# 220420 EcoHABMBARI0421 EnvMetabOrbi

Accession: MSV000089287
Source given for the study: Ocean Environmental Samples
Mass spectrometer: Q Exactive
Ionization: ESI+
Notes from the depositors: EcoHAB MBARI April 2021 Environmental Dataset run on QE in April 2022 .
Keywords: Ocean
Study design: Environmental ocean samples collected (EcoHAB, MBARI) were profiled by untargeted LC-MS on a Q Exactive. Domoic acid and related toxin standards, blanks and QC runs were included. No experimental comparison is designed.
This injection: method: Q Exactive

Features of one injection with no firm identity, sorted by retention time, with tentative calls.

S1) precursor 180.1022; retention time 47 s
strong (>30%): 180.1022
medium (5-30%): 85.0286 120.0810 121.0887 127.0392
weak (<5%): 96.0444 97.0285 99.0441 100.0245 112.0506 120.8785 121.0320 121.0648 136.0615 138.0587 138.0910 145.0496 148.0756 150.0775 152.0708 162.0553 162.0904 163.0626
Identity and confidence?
Losses from the precursor: C2H4O2 to 120.0810. Fragments with one fitting formula: 152.0708 C8H10NO2+, 121.0648 C8H9O+, 120.0810 C8H10N+, 99.0441 C5H7O2+, 97.0285 C5H5O2+, 85.0286 C4H5O2+. Often a marker: 120.0810 (phenylalanine immonium); isomers are possible.

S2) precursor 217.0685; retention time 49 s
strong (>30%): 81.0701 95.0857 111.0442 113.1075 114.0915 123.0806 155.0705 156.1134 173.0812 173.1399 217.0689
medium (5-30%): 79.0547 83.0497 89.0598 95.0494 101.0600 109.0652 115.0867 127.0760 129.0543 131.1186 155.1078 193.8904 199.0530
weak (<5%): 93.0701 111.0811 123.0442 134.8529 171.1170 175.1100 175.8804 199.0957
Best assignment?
Ion formula probably C7H14NaO6+. This scan alone may not settle the call.

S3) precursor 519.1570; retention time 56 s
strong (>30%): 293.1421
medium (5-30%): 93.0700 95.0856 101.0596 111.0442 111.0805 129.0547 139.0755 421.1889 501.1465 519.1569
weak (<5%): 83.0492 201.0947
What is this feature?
Candidate ion formulas, none certain: C26H28N2NaO6S+, score 0.23. Losses from the precursor: H2O to 501.1465. Fragments with one fitting formula: 129.0547 C6H9O3+, 111.0805 C7H11O+, 111.0442 C6H7O2+, 101.0596 C5H9O2+, 95.0856 C7H11+, 93.0700 C7H9+.

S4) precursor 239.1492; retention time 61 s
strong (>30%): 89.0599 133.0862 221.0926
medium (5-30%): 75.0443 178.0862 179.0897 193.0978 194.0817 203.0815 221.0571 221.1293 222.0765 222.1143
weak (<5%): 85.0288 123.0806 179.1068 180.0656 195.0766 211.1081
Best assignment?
Fragments with one fitting formula: 133.0862 C6H13O3+, 89.0599 C4H9O2+, 75.0443 C3H7O2+. Often a marker: 133.0862 (polyethylene glycol unit), 89.0599 (polyethylene glycol unit); isomers are possible.

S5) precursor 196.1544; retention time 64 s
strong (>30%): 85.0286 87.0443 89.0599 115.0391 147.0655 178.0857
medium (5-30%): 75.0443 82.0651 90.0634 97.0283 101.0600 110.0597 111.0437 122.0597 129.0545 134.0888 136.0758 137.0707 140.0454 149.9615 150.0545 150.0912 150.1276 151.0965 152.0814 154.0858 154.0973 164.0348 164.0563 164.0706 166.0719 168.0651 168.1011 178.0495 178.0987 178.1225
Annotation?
Ion C8H22NO4+, likely [M+NH4]+ of C8H18O4; structure open.

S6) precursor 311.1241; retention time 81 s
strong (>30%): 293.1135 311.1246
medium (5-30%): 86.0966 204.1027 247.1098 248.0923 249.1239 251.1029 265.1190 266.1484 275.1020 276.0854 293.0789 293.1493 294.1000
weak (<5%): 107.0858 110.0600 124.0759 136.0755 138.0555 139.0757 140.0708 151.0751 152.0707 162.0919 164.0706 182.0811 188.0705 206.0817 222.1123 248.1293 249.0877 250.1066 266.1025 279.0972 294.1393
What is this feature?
Ion C14H19N2O6+, likely [M+H]+ of C14H18N2O6; structure open. (p = 0.85).
Peak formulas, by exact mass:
  m/z 311.1246 C14H19N2O6+ (precursor)
  m/z 293.1135 C14H17N2O5+ (H2O lost)
  m/z 279.0972 C13H15N2O5+ (CH4O lost)
  m/z 275.1020 C14H15N2O4+ (2 H2O lost)
  m/z 266.1025 C13H16NO5+ (CH3NO lost)
  m/z 265.1190 C13H17N2O4+ (CH2O2 lost)
  m/z 251.1029 C12H15N2O4+ (C2H4O2 lost)
  m/z 249.1239 C13H17N2O3+ (CH2O3 lost)
  m/z 249.0877 C12H13N2O4+ (C2H6O2 lost)
  m/z 248.0923 C13H14NO4+ (CH5NO2 lost)
  m/z 222.1123 C12H16NO3+ (C2H3NO3 lost)
  m/z 206.0817 C11H12NO3+
  m/z 204.1027 C12H14NO2+
  m/z 188.0705 C11H10NO2+
  m/z 182.0811 C9H12NO3+
  m/z 164.0706 C9H10NO2+
  m/z 162.0919 C10H12NO+
  m/z 152.0707 C8H10NO2+
  m/z 151.0751 C9H11O2+
  m/z 140.0708 C7H10NO2+
  m/z 139.0757 C8H11O2+
  m/z 138.0555 C7H8NO2+
  m/z 136.0755 C8H10NO+
  m/z 124.0759 C7H10NO+
  m/z 110.0600 C6H8NO+
  m/z 107.0858 C8H11+
  m/z 86.0966 C5H12N+

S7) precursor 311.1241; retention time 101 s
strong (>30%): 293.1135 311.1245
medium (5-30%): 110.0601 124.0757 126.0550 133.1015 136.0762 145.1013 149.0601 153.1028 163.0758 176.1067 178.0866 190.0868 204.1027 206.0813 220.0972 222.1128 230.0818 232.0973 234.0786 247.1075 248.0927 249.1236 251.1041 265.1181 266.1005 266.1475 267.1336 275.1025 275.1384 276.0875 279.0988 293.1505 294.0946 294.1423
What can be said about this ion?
Ion C14H19N2O6+, likely [M+H]+ of C14H18N2O6; structure open. (p = 0.85).
Peak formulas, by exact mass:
  m/z 311.1245 C14H19N2O6+ (precursor)
  m/z 293.1135 C14H17N2O5+ (H2O lost)
  m/z 279.0988 C13H15N2O5+ (CH4O lost)
  m/z 276.0875 C14H14NO5+ (H2O + NH3 lost)
  m/z 275.1025 C14H15N2O4+ (2 H2O lost)
  m/z 267.1336 C13H19N2O4+ (CO2 lost)
  m/z 265.1181 C13H17N2O4+ (CH2O2 lost)
  m/z 249.1236 C13H17N2O3+ (CH2O3 lost)
  m/z 248.0927 C13H14NO4+ (CH5NO2 lost)
  m/z 247.1075 C13H15N2O3+ (CH2O2 + H2O lost)
  m/z 232.0973 C13H14NO3+ (CH5NO3 lost)
  m/z 230.0818 C13H12NO3+ (CH7NO3 lost)
  m/z 222.1128 C12H16NO3+ (C2H3NO3 lost)
  m/z 220.0972 C12H14NO3+ (C2H5NO3 lost)
  m/z 206.0813 C11H12NO3+
  m/z 204.1027 C12H14NO2+
  m/z 190.0868 C11H12NO2+
  m/z 178.0866 C10H12NO2+
  m/z 176.1067 C11H14NO+
  m/z 163.0758 C10H11O2+
  m/z 153.1028 C8H13N2O+
  m/z 149.0601 C9H9O2+
  m/z 145.1013 C11H13+
  m/z 136.0762 C8H10NO+
  m/z 133.1015 C10H13+
  m/z 126.0550 C6H8NO2+
  m/z 124.0757 C7H10NO+
  m/z 110.0601 C6H8NO+

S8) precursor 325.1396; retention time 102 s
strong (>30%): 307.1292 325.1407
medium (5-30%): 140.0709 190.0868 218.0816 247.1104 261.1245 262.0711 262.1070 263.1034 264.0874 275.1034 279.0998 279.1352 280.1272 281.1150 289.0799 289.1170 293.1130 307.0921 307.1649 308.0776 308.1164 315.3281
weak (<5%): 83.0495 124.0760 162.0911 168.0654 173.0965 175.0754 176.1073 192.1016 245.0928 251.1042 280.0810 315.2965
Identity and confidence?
Ion C15H21N2O6+, likely [M+H]+ of C15H20N2O6; structure open. (p = 0.72).
Peak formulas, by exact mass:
  m/z 325.1407 C15H21N2O6+ (precursor)
  m/z 307.1292 C15H19N2O5+ (H2O lost)
  m/z 293.1130 C14H17N2O5+ (CH4O lost)
  m/z 280.0810 C13H14NO6+ (C2H7N lost)
  m/z 279.1352 C14H19N2O4+ (CH2O2 lost)
  m/z 275.1034 C14H15N2O4+ (CH6O2 lost)
  m/z 264.0874 C13H14NO5+ (C2H7NO lost)
  m/z 263.1034 C13H15N2O4+ (C2H6O2 lost)
  m/z 262.1070 C14H16NO4+ (CH5NO2 lost)
  m/z 262.0711 C13H12NO5+ (C2H9NO lost)
  m/z 261.1245 C14H17N2O3+ (CH2O2 + H2O lost)
  m/z 245.0928 C13H13N2O3+ (C2H8O3 lost)
  m/z 218.0816 C12H12NO3+
  m/z 192.1016 C11H14NO2+
  m/z 190.0868 C11H12NO2+
  m/z 176.1073 C11H14NO+
  m/z 175.0754 C11H11O2+
  m/z 173.0965 C12H13O+
  m/z 168.0654 C8H10NO3+
  m/z 162.0911 C10H12NO+
  m/z 140.0709 C7H10NO2+
  m/z 124.0760 C7H10NO+
  m/z 83.0495 C5H7O+

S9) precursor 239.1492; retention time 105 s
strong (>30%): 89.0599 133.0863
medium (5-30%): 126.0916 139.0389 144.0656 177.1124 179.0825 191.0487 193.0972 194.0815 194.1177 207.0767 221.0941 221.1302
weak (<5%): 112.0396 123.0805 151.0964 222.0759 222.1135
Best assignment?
Candidate ion formulas, none certain: C10H23O6+, score 0.28. Fragments with one fitting formula: 133.0863 C6H13O3+, 126.0916 C7H12NO+, 89.0599 C4H9O2+. Often a marker: 133.0863 (polyethylene glycol unit), 89.0599 (polyethylene glycol unit); isomers are possible.

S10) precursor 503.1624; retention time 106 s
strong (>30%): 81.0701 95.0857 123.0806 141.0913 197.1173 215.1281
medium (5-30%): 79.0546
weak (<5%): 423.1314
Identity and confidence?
Candidate ion formulas, none certain: C18H31O16+, score 0.64. Assuming C18H31O16+: peaks explained: 215.1281 C11H19O4+, 197.1173 C11H17O3+, 141.0913 C8H13O2+, 123.0806 C8H11O+, 95.0857 C7H11+, 81.0701 C6H9+, 79.0546 C6H7+.

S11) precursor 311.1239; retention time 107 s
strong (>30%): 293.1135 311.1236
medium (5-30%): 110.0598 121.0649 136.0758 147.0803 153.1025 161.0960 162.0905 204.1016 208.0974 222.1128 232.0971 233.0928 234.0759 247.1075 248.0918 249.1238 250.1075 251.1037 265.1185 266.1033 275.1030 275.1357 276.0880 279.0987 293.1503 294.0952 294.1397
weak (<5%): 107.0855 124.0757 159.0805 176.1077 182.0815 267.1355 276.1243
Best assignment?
[M+H]+ of C14H18N2O6; a weak lead is NC(=O)CCC(NC(Cc1ccc(O)cc1)C(=O)O)C(=O)O or something close to it. Class: Carboxylic acids and derivatives. (p = 0.54).
Peak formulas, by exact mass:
  m/z 311.1236 C14H19N2O6+ (precursor)
  m/z 293.1135 C14H17N2O5+ (H2O lost)
  m/z 279.0987 C13H15N2O5+ (CH4O lost)
  m/z 276.0880 C14H14NO5+ (H2O + NH3 lost)
  m/z 275.1030 C14H15N2O4+ (2 H2O lost)
  m/z 266.1033 C13H16NO5+ (CH3NO lost)
  m/z 265.1185 C13H17N2O4+ (CH2O2 lost)
  m/z 251.1037 C12H15N2O4+ (C2H4O2 lost)
  m/z 250.1075 C13H16NO4+ (CH3NO2 lost)
  m/z 249.1238 C13H17N2O3+ (CH2O3 lost)
  m/z 248.0918 C13H14NO4+ (CH5NO2 lost)
  m/z 247.1075 C13H15N2O3+ (CH2O2 + H2O lost)
  m/z 234.0759 C12H12NO4+ (C2H7NO2 lost)
  m/z 233.0928 C12H13N2O3+ (C2H6O3 lost)
  m/z 232.0971 C13H14NO3+ (CH5NO3 lost)
  m/z 222.1128 C12H16NO3+ (C2H3NO3 lost)
  m/z 208.0974 C11H14NO3+
  m/z 204.1016 C12H14NO2+
  m/z 182.0815 C9H12NO3+
  m/z 176.1077 C11H14NO+
  m/z 161.0960 C11H13O+
  m/z 159.0805 C11H11O+
  m/z 153.1025 C8H13N2O+
  m/z 147.0803 C10H11O+
  m/z 136.0758 C8H10NO+
  m/z 124.0757 C7H10NO+
  m/z 121.0649 C8H9O+
  m/z 110.0598 C6H8NO+
  m/z 107.0855 C8H11+

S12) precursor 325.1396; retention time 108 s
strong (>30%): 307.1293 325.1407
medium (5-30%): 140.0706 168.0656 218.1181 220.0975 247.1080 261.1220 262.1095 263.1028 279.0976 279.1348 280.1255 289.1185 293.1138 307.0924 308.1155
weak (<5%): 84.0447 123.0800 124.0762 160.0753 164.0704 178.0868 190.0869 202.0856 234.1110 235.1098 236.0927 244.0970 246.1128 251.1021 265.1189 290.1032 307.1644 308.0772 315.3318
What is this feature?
Ion C15H21N2O6+, likely [M+H]+ of C15H20N2O6; structure open. (p = 0.84).
Peak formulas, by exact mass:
  m/z 325.1407 C15H21N2O6+ (precursor)
  m/z 307.1293 C15H19N2O5+ (H2O lost)
  m/z 293.1138 C14H17N2O5+ (CH4O lost)
  m/z 290.1032 C15H16NO5+ (H2O + NH3 lost)
  m/z 289.1185 C15H17N2O4+ (2 H2O lost)
  m/z 279.1348 C14H19N2O4+ (CH2O2 lost)
  m/z 279.0976 C13H15N2O5+ (C2H6O lost)
  m/z 265.1189 C13H17N2O4+ (C2H4O2 lost)
  m/z 263.1028 C13H15N2O4+ (C2H6O2 lost)
  m/z 251.1021 C12H15N2O4+ (C3H6O2 lost)
  m/z 247.1080 C13H15N2O3+ (C2H6O3 lost)
  m/z 246.1128 C14H16NO3+ (CH5NO3 lost)
  m/z 244.0970 C14H14NO3+ (CH7NO3 lost)
  m/z 236.0927 C12H14NO4+ (C3H7NO2 lost)
  m/z 220.0975 C12H14NO3+
  m/z 218.1181 C13H16NO2+
  m/z 202.0856 C12H12NO2+
  m/z 190.0869 C11H12NO2+
  m/z 178.0868 C10H12NO2+
  m/z 168.0656 C8H10NO3+
  m/z 164.0704 C9H10NO2+
  m/z 160.0753 C10H10NO+
  m/z 140.0706 C7H10NO2+
  m/z 124.0762 C7H10NO+
  m/z 123.0800 C8H11O+
  m/z 84.0447 C4H6NO+

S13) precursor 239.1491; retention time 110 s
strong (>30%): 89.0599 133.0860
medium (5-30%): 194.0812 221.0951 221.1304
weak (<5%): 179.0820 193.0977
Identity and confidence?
Likely pentaethylene glycol, OCCOCCOCCOCCOCCO (C10H22O6, [M+H]+). Class: Organooxygen compounds. (p = 0.76).
Candidates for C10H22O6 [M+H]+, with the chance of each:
  76% pentaethylene glycol, OCCOCCOCCOCCOCCO
  24% other
Peak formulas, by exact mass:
  m/z 133.0860 C6H13O3+ from *CCOCCOCCO
  m/z 89.0599 C4H9O2+ from *CCOCCO

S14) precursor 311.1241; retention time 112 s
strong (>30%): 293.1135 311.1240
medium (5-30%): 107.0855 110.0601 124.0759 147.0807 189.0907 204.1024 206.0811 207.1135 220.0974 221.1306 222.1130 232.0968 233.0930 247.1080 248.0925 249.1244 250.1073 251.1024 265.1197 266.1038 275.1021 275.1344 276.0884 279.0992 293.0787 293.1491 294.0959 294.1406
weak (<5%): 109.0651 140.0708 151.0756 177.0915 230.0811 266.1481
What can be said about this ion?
Ion C14H19N2O6+, likely [M+H]+ of C14H18N2O6; structure open. (p = 0.85).
Peak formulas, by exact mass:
  m/z 311.1240 C14H19N2O6+ (precursor)
  m/z 293.1135 C14H17N2O5+ (H2O lost)
  m/z 275.1021 C14H15N2O4+ (2 H2O lost)
  m/z 251.1024 C12H15N2O4+ (C2H4O2 lost)
  m/z 250.1073 C13H16NO4+ (CH3NO2 lost)
  m/z 249.1244 C13H17N2O3+ (CH2O3 lost)
  m/z 248.0925 C13H14NO4+ (CH5NO2 lost)
  m/z 247.1080 C13H15N2O3+ (CH2O2 + H2O lost)
  m/z 233.0930 C12H13N2O3+ (C2H6O3 lost)
  m/z 232.0968 C13H14NO3+ (CH5NO3 lost)
  m/z 230.0811 C13H12NO3+ (CH7NO3 lost)
  m/z 222.1130 C12H16NO3+ (C2H3NO3 lost)
  m/z 220.0974 C12H14NO3+ (C2H5NO3 lost)
  m/z 207.1135 C11H15N2O2+
  m/z 206.0811 C11H12NO3+
  m/z 204.1024 C12H14NO2+
  m/z 189.0907 C12H13O2+
  m/z 177.0915 C11H13O2+
  m/z 151.0756 C9H11O2+
  m/z 147.0807 C10H11O+
  m/z 140.0708 C7H10NO2+
  m/z 124.0759 C7H10NO+
  m/z 110.0601 C6H8NO+
  m/z 109.0651 C7H9O+
  m/z 107.0855 C8H11+

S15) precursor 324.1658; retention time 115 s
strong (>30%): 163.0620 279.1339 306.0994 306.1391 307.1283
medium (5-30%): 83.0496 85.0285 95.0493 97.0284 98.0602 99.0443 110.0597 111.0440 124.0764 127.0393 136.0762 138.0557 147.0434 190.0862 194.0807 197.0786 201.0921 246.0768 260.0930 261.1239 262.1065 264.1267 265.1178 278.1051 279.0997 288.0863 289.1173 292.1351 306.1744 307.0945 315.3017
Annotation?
Fragments with one fitting formula: 124.0764 C7H10NO+, 111.0440 C6H7O2+, 110.0597 C6H8NO+, 99.0443 C5H7O2+, 98.0602 C5H8NO+, 97.0284 C5H5O2+, 95.0493 C6H7O+, 85.0285 C4H5O2+, 83.0496 C5H7O+.

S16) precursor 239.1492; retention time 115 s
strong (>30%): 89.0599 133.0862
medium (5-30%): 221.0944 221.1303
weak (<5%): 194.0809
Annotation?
Likely pentaethylene glycol, OCCOCCOCCOCCOCCO (C10H22O6, [M+H]+). Class: Organooxygen compounds. (p = 0.81).
Candidates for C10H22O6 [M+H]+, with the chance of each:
  81% pentaethylene glycol, OCCOCCOCCOCCOCCO
  19% other
Peak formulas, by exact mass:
  m/z 133.0862 C6H13O3+ from *CCOCCOCCO
  m/z 89.0599 C4H9O2+ from *CCOCCO
